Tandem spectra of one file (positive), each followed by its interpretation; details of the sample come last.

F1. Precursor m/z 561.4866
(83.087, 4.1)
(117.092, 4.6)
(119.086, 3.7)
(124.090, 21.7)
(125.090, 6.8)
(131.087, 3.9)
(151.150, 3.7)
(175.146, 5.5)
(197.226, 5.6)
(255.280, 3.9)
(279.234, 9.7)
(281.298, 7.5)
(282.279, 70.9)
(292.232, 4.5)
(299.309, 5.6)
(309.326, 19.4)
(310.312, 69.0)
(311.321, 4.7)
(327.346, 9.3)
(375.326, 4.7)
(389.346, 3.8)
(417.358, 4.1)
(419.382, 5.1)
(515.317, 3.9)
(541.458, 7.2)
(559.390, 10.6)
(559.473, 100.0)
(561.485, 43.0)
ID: Tentative composition C36H65O4+. A better scan would help confirm this. It comes off at 9.0 min.

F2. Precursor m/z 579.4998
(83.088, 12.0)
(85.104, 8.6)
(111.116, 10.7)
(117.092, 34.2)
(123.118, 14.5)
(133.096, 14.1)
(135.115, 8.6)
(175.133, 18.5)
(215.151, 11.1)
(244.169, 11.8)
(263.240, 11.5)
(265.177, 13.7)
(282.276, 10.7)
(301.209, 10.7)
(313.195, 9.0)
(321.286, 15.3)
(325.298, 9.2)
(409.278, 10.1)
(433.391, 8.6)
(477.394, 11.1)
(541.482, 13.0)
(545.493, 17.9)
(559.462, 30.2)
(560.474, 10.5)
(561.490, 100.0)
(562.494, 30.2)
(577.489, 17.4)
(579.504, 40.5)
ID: Tentative composition C36H67O5+. It comes off at 9.0 min.

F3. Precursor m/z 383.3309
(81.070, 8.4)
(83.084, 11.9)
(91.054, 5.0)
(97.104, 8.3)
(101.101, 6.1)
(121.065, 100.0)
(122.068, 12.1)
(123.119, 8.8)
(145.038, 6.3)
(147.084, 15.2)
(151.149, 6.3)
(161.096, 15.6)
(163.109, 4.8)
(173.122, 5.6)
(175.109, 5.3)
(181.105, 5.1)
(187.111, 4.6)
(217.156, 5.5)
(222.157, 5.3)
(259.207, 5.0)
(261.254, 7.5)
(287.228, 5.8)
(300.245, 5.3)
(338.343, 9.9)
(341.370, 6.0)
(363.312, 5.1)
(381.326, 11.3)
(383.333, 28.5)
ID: Tentative composition C27H43O+. Confidence 0.81. It comes off at 9.0 min.
Structure candidates for C27H42O [M+H]+, most likely first: CC(C)CCCC(C)C1CCC2C3CCC4=CC=CC(=O)C4(C)C3CCC12C 0.05; CC(C)CCCC(C)C1CCC2C3CC=C4C(=O)C=CCC4(C)C3CCC12C 0.05; other 0.90
Peak assignments: 383.333: C27H43O+ (precursor); 259.207: C18H27O+ loss of C9H16; 151.149: C11H19+; 121.065: C8H9O+; 91.054: C7H7+; 81.070: C6H9+

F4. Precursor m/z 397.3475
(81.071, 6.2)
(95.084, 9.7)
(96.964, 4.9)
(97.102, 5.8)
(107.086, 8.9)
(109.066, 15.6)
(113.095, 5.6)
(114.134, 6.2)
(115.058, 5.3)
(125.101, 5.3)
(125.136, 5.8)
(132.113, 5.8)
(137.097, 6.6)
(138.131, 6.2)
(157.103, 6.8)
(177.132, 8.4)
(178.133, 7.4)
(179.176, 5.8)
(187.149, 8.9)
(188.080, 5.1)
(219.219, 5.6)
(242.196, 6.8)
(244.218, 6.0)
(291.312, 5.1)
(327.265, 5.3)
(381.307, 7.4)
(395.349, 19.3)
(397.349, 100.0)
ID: Composition C28H45O+; not identified further. A better scan would help confirm this. It comes off at 9.1 min.

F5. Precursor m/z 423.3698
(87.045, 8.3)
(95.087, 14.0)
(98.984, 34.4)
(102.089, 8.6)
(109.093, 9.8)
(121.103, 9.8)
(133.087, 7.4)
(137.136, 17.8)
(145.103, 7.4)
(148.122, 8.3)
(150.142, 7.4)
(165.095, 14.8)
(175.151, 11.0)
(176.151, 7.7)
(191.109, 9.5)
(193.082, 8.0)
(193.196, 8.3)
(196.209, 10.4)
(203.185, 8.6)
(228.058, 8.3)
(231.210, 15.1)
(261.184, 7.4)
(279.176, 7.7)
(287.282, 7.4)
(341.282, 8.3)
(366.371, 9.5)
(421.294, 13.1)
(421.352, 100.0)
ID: Low-mass fragments fit 145.103 C11H13+, 95.087 C7H11+, 87.045 C4H7O2+. It comes off at 9.0 min.

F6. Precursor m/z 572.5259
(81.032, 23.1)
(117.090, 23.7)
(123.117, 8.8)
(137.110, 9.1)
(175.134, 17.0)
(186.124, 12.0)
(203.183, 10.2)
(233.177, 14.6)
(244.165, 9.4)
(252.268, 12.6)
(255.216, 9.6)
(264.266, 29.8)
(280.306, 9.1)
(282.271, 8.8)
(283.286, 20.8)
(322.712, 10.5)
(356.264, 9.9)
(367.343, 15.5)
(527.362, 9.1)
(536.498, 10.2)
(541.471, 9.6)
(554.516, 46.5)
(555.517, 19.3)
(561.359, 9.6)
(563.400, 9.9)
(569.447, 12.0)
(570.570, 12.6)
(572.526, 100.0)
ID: Tentative composition C34H70NO5+. It comes off at 9.2 min.

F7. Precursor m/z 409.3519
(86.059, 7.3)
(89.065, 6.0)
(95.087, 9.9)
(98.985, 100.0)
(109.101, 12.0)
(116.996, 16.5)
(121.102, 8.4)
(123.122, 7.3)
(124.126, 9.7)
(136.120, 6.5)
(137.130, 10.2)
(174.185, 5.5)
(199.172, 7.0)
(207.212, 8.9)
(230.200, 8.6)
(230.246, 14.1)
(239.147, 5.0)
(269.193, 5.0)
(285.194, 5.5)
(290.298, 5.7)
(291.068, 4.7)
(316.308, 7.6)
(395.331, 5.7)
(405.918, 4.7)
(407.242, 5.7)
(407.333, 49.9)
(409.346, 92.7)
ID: Low-mass fragments fit 174.185 C10H24NO+, 121.102 C9H13+, 95.087 C7H11+. It comes off at 9.0 min.

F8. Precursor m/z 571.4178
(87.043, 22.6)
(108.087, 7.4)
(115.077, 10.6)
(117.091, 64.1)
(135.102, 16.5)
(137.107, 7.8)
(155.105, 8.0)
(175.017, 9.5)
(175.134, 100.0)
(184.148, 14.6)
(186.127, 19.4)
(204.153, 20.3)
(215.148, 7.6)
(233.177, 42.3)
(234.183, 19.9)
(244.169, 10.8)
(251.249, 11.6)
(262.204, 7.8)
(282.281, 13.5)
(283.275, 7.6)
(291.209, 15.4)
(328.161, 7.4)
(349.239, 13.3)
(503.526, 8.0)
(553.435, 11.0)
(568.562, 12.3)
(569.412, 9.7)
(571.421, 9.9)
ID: Low-mass fragments fit 137.107 C8H13N2+, 135.102 C6H15O3+. It comes off at 9.1 min.

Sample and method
Source: Homo sapiens
Acquired on: maXis
Preparation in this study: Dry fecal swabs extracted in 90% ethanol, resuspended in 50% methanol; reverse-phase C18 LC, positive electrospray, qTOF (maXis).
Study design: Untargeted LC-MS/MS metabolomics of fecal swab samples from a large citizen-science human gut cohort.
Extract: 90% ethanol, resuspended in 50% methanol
Clinical group: unhealthy (not otherwise specified)
Material: feces
Project: AmericanGut3K dataset
Tags: Fecal
MassIVE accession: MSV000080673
